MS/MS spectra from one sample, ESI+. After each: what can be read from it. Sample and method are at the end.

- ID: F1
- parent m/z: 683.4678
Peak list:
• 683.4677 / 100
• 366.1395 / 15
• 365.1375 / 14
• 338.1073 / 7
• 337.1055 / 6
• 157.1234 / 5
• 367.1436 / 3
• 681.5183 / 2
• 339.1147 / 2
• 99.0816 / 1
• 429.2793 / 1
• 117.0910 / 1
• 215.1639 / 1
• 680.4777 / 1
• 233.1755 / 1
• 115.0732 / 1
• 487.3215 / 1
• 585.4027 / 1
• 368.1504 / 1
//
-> Best ion formula, uncertain: C36H69NaO8P+. This ion alone may not settle the call. RT = 9.5 min

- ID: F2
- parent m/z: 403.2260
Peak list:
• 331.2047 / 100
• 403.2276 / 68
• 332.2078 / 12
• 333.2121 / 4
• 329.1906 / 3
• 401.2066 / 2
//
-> Likely formula C18H36O8 ([M+Na]+, ion C18H36NaO8+). Some main peaks are unassigned, so the spectrum may be mixed. RT = 4.3 min

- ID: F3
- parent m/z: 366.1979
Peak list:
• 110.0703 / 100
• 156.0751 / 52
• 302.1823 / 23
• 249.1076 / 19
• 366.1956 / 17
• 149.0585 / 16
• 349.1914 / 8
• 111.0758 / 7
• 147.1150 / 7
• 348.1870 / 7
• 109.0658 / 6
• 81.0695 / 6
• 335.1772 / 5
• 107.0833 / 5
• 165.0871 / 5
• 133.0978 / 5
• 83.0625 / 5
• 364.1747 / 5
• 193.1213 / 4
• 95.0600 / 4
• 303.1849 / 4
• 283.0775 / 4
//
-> Best ion formula, uncertain: C18H28N3O5+. This scan alone may not settle the call. (p = 0.69). RT = 4.1 min.
Fragment ions: 193.1213 C12H17O2+ | 165.0871 C5H13N2O4+ | 156.0751 C6H10N3O2+ | 149.0585 C9H9O2+ | 147.1150 C11H15+ | 133.0978 C5H13N2O2+ | 110.0703 C5H8N3+ | 109.0658 C7H9O+ | 107.0833 C3H11N2O2+ | 95.0600 C5H7N2+ | 81.0695 C6H9+

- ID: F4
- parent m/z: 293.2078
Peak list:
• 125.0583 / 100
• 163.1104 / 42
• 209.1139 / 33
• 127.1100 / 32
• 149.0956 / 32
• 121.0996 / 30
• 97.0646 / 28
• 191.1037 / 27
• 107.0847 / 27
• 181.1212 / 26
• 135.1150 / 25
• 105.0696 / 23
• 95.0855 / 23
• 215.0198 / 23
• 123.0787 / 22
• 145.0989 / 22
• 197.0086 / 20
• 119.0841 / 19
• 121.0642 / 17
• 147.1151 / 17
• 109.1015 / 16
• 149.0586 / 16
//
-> Best ion formula, uncertain: C18H29O3+. This scan alone may not settle the call. (p = 0.88). RT = 4.3 min.
Fragment ions: 181.1212 C11H17O2+ | 163.1104 C11H15O+ | 149.0956 C10H13O+ | 149.0586 C9H9O2+ | 147.1151 C11H15+ | 135.1150 C10H15+ | 127.1100 C8H15O+ | 125.0583 C7H9O2+ | 123.0787 C8H11O+ | 121.0996 C9H13+ | 121.0642 C8H9O+ | 119.0841 C9H11+ | 109.1015 C8H13+ | 107.0847 C8H11+ | 105.0696 C8H9+ | 97.0646 C6H9O+ | 95.0855 C7H11+

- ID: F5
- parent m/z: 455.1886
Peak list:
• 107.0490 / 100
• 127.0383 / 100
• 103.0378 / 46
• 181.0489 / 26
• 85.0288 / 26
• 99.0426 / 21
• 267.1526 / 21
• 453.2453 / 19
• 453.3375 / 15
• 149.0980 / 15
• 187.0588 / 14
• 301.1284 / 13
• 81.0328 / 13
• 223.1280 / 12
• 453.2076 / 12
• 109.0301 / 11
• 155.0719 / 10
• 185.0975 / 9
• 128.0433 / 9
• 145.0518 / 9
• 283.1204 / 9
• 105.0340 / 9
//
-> Best ion formula, uncertain: C22H31O10+. (p = 0.84). RT = 3.4 min.
Fragment ions: 301.1284 C14H21O7+ | 283.1204 C14H19O6+ | 187.0588 C8H11O5+ | 185.0975 C13H13O+ | 181.0489 C9H9O4+ | 155.0719 C8H11O3+ | 127.0383 C6H7O3+ | 109.0301 C6H5O2+ | 107.0490 C7H7O+ | 105.0340 C7H5O+ | 103.0378 C4H7O3+ | 99.0426 C5H7O2+ | 85.0288 C4H5O2+ | 81.0328 C5H5O+

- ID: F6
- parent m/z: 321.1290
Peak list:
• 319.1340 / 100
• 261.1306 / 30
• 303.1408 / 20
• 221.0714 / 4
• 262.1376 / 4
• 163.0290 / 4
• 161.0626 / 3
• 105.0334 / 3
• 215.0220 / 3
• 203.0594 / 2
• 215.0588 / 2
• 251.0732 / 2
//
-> Best ion formula, uncertain: C12H26KO7+. This ion alone may not settle the call. Some main peaks are unassigned, so the spectrum may be mixed. RT = 2.1 min

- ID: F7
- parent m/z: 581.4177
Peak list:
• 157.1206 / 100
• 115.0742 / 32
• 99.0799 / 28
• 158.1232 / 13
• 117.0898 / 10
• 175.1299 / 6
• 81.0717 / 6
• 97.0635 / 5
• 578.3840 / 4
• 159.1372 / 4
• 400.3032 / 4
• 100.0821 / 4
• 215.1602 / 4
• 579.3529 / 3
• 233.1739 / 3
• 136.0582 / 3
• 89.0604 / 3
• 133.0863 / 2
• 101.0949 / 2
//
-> Likely formula C30H60O10 ([M+H]+, ion C30H61O10+). Likely class: Organooxygen compounds. (p = 0.82). RT = 6.7 min.
Fragment ions: 157.1206 C9H17O2+ | 117.0898 C6H13O2+ | 115.0742 C6H11O2+ | 99.0799 C6H11O+ | 97.0635 C6H9O+ | 81.0717 C6H9+
Possible structures (probability): 13% C=CCOCC(C)OCC(C)OCC(C)OCC(C)OCC(C)OCC(C)OCC(C)OCC(C)OCC(C)O as [M+H]+ (in silico) | 4% C=CCOC(C)COC(C)COC(C)COC(C)COC(C)COC(C)COC(C)COC(C)COC(C)CO as [M+H]+ (in silico) | 3% PPG (10), CC(O)COC(C)COC(C)COC(C)COC(C)COC(C)COC(C)COC(C)COC(C)COC(C)CO as [M+H-H2O]+ | 80% something else

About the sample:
Sample origin: Homo sapiens
Acquired on: maXis
Preparation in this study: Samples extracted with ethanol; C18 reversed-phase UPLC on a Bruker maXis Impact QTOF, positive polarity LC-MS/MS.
Clinical group: healthy late preterm infant
Method: C18 RP-UPLC maXis Impact positive mode
Material: feces
Accession: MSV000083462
